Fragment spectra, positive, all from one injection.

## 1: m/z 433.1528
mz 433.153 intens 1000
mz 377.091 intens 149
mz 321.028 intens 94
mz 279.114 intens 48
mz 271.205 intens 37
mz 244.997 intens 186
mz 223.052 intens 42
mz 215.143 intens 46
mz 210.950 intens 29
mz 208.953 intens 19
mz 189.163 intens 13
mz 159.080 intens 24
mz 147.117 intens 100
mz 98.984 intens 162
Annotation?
Precursor loses C4H8 to 377.091. Low-mass fragments fit 147.117 C11H15+. Ranked ion formulas (unconfirmed): C24H27NaO4P+ 0.10. Retention time: 21.6 min.

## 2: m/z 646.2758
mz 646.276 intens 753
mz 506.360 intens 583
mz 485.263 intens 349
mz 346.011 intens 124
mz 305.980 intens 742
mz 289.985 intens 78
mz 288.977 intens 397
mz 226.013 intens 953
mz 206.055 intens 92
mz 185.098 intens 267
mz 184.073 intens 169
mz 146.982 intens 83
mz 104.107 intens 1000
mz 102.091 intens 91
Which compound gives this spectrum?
Low-mass fragments fit 104.107 C5H14NO+, 102.091 C5H12NO+. Retention time: 22.8 min.

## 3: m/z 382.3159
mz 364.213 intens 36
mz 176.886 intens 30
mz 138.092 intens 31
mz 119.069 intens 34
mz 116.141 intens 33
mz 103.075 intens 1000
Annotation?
Low-mass fragments fit 103.075 C5H11O2+. Retention time: 23.2 min.

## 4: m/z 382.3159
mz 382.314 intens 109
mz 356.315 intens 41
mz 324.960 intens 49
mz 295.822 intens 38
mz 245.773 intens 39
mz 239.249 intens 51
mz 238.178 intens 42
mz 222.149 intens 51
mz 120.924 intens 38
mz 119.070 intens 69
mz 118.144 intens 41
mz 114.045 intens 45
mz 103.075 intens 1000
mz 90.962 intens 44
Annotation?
Low-mass fragments fit 119.070 C5H11O3+, 103.075 C5H11O2+. Retention time: 22.1 min.

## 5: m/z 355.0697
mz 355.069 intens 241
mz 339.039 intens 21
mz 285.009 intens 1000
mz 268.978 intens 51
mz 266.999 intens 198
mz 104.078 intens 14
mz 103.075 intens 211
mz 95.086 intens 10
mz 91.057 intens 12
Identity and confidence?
Likely siloxane background ion. Retention time: 19.8 min.

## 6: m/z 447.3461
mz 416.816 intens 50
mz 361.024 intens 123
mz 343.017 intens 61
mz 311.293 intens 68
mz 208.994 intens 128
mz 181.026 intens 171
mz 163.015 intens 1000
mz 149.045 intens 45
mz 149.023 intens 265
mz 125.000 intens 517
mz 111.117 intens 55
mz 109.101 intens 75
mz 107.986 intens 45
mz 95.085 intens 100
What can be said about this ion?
Ion formula probably C28H47O4+. A better scan would help confirm this. Some main peaks are unassigned, so the spectrum may be mixed. Retention time: 23.1 min.

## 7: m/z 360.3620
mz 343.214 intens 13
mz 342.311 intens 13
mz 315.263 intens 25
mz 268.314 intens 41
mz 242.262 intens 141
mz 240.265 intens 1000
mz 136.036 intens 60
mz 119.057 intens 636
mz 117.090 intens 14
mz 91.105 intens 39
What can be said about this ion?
Ion formula probably C25H46N+. Retention time: 20.1 min.

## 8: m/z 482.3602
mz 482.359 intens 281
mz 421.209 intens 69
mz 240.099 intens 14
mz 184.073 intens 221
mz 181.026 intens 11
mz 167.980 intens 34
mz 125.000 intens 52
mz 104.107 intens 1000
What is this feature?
Likely the lipid LPC O-16:0 (C24H52NO6P, [M+H]+). Retention time: 20.1 min.
Annotated peaks: 104.107 C5H14NO+; 125.000 C2H6O4P+; 184.073 C5H15NO4P+; 482.359 C24H53NO6P+ precursor

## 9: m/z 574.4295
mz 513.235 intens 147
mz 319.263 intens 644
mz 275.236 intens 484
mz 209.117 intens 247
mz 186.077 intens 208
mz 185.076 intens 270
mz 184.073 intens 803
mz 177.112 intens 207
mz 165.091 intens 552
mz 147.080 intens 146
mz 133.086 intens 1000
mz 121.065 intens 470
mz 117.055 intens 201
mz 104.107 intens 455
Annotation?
Low-mass fragments fit 121.065 C8H9O+, 117.055 C5H9O3+, 104.107 C5H14NO+. Retention time: 18.8 min.

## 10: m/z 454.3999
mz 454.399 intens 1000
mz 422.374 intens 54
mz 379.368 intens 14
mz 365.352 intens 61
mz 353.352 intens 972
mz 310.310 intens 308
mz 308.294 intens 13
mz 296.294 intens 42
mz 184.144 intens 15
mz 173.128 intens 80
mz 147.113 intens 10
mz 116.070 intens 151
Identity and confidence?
Ion formula probably C26H52N3O3+. Retention time: 23.9 min.
Annotated peaks: 116.070 C5H10NO2+; 173.128 C8H17N2O2+; 296.294 C19H38NO+ loss of C7H14N2O2; 310.310 C20H40NO+ loss of C6H12N2O2; 353.352 C22H45N2O+ loss of C4H7NO2; 365.352 C23H45N2O+ loss of C3H7NO2; 422.374 C25H48N3O2+ loss of CH4O; 454.399 C26H52N3O3+ precursor

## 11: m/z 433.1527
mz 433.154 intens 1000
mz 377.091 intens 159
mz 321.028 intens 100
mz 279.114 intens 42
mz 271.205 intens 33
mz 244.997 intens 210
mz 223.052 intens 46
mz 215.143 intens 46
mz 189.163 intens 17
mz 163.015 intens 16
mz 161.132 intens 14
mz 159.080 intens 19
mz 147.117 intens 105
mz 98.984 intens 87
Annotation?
Precursor loses C4H8 to 377.091. Low-mass fragments fit 161.132 C12H17+, 147.117 C11H15+. Ranked ion formulas (unconfirmed): C24H27NaO4P+ 0.15. Retention time: 19.1 min.

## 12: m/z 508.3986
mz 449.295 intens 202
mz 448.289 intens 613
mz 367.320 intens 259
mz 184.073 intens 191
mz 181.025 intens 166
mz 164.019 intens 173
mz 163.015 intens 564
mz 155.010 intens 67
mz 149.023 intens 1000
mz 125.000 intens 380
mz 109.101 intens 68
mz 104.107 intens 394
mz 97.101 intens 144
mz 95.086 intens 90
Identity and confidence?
Low-mass fragments fit 109.101 C8H13+, 104.107 C5H14NO+, 97.101 C7H13+, 95.086 C7H11+. Retention time: 23.3 min.

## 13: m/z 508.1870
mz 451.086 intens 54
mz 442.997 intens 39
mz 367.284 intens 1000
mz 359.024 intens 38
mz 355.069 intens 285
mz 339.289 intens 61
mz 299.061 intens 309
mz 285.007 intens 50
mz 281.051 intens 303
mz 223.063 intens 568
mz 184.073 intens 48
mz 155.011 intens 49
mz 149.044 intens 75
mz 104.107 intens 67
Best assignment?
Low-mass fragments fit 149.044 C5H9O5+, 104.107 C5H14NO+. Retention time: 19.1 min.

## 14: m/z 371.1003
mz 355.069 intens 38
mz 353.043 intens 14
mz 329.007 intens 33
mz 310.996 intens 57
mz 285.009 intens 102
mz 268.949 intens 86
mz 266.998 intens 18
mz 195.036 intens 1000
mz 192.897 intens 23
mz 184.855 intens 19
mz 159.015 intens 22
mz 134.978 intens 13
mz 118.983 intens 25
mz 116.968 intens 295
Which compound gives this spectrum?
Likely siloxane background ion. A better scan would help confirm this. Retention time: 19.4 min.

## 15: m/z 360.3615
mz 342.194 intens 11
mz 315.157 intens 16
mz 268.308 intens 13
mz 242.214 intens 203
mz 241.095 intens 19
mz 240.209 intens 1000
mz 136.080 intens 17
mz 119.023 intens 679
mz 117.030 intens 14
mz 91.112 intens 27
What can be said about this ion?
Ion formula C25H46N+; adduct and structure open. A better scan would help confirm this. Some main peaks are unassigned, so the spectrum may be mixed. Retention time: 21.2 min.

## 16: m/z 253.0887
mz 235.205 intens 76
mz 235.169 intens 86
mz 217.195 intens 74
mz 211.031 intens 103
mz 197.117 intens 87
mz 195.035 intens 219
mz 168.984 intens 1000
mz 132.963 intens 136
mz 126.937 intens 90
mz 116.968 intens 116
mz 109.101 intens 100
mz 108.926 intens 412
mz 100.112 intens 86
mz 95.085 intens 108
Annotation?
Low-mass fragments fit 109.101 C8H13+, 95.085 C7H11+. Retention time: 19.6 min.

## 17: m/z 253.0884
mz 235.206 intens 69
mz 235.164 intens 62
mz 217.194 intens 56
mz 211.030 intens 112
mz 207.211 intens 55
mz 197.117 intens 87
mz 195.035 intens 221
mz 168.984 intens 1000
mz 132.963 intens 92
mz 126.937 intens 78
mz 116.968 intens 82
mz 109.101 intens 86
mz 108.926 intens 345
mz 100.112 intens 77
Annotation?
Low-mass fragments fit 109.101 C8H13+. Retention time: 20.8 min.

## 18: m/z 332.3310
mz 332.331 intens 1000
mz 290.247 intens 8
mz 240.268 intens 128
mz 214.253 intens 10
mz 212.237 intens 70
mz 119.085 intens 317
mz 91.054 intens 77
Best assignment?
[M]+ of C23H42N; a weak lead is dodecyl-[(4-ethylphenyl)methyl]-dimethylazanium, CCCCCCCCCCCC[N+](C)(C)Cc1ccc(CC)cc1 or something close to it. Class: Benzene and substituted derivatives. Retention time: 23.7 min.
Annotated peaks: 91.054 C7H7+; 119.085 C9H11+; 212.237 C14H30N+ loss of C9H12; 240.268 C16H34N+ loss of C7H8; 332.331 C23H42N+ precursor
Possible structures for C23H42N [M]+ (probability): dodecyl-[(4-ethylphenyl)methyl]-dimethylazanium, CCCCCCCCCCCC[N+](C)(C)Cc1ccc(CC)cc1 0.40; other 0.60

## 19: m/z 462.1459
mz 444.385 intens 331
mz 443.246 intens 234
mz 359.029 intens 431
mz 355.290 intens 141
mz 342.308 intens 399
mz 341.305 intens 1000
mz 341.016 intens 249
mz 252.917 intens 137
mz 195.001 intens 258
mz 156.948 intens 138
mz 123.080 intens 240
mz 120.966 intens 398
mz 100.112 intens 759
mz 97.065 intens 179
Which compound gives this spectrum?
Low-mass fragments fit 100.112 C6H14N+, 97.065 C6H9O+. Retention time: 23.3 min.

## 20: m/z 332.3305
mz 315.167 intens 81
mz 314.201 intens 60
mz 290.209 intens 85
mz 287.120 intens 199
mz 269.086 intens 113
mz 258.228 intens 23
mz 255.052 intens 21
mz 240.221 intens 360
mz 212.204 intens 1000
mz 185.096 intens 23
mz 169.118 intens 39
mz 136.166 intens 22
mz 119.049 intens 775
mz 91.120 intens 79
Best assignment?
Ion formula probably C23H42N+. A better scan would help confirm this. Retention time: 21.6 min.

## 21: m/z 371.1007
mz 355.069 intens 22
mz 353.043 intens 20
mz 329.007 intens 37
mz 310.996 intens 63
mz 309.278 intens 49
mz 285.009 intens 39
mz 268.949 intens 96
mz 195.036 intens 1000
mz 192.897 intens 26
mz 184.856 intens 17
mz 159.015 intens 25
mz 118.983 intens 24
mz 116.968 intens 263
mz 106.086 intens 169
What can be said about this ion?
Likely siloxane background ion. A better scan would help confirm this. Retention time: 20.9 min.

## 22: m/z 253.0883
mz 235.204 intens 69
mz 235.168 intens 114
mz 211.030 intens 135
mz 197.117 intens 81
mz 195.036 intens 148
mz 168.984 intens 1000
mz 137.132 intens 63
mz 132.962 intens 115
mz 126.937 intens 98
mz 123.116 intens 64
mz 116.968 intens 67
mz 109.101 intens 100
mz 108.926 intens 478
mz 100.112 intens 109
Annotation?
Low-mass fragments fit 123.116 C9H15+, 109.101 C8H13+. Retention time: 22.4 min.

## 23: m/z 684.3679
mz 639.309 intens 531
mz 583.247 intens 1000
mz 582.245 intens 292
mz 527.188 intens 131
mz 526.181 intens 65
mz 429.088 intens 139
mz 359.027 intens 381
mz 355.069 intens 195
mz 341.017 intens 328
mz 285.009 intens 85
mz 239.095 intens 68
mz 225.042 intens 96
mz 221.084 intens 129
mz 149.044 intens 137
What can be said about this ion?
Likely siloxane background ion. Retention time: 21.3 min.

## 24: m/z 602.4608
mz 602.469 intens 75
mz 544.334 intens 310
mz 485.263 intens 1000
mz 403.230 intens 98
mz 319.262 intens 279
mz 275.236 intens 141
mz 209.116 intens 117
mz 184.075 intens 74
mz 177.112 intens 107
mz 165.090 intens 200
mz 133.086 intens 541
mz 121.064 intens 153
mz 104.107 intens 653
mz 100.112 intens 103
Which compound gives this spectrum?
Low-mass fragments fit 133.086 C6H13O3+, 104.107 C5H14NO+, 100.112 C6H14N+. Retention time: 18.9 min.

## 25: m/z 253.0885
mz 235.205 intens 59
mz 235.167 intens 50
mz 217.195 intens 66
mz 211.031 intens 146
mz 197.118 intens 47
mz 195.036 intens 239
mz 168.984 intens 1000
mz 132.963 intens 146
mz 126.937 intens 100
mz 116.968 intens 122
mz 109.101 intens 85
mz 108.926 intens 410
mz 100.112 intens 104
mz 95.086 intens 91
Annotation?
Low-mass fragments fit 109.101 C8H13+, 95.086 C7H11+. Retention time: 23.4 min.

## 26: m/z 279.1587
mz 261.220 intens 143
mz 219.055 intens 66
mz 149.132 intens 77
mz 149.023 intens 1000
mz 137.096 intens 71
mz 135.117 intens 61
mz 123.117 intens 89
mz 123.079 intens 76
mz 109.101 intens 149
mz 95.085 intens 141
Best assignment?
C16H23O4+; most likely C16H22O4 as [M+H]+. No structure assigned. Class: Benzene and substituted derivatives. Retention time: 20.0 min.
Annotated peaks: 95.085 C7H11+ loss of C9H12O4; 109.101 C8H13+ loss of C8H10O4; 123.117 C9H15+ loss of C7H8O4; 135.117 C10H15+ loss of C6H8O4; 137.096 C9H13O+ loss of C7H10O3; 149.023 C8H5O3+ loss of C8H18O; 149.132 C11H17+ loss of C5H6O4
Possible structures for C16H22O4 [M+H]+ (probability): Dibutyl phthalate, CCCCOC(=O)c1ccccc1C(=O)OCCCC 0.20; Diisobutyl phthalate, CC(C)COC(=O)c1ccccc1C(=O)OCC(C)C 0.11; MEHP, CCCCC(CC)COC(=O)c1ccccc1C(=O)O 0.06; Octyl hydrogen phthalate, CCCCCCCCOC(=O)c1ccccc1C(=O)O 0.04; other 0.59

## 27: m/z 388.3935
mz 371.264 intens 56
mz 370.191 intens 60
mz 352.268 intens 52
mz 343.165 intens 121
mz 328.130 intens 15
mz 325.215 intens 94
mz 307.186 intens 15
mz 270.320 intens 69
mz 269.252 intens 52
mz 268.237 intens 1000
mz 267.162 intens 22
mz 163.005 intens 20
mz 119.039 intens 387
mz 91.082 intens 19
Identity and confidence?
Ion formula C27H50N+; adduct and structure open. A better scan would help confirm this. Some main peaks are unassigned, so the spectrum may be mixed. Retention time: 23.5 min.

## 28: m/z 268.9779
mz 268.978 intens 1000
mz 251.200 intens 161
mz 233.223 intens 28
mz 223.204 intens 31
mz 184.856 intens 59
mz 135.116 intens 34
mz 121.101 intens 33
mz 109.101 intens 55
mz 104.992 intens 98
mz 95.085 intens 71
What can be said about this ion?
Unassigned. Retention time: 24.1 min.

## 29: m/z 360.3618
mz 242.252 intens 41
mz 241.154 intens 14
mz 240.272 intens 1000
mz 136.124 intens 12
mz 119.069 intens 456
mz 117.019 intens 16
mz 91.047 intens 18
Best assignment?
Ion formula probably C25H46N+. Some main peaks are unassigned, so the spectrum may be mixed. Retention time: 19.0 min.

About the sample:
Organism: Mus musculus
Acquired on: LTQ Orbitrap Velos Pro
Preparation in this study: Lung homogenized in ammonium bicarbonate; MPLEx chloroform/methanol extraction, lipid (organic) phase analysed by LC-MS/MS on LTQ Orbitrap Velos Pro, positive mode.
Material: lung
Time: 1 days
Method: lipidomics LC-MS/MS positive mode, LTQ Orbitrap Velos Pro
Data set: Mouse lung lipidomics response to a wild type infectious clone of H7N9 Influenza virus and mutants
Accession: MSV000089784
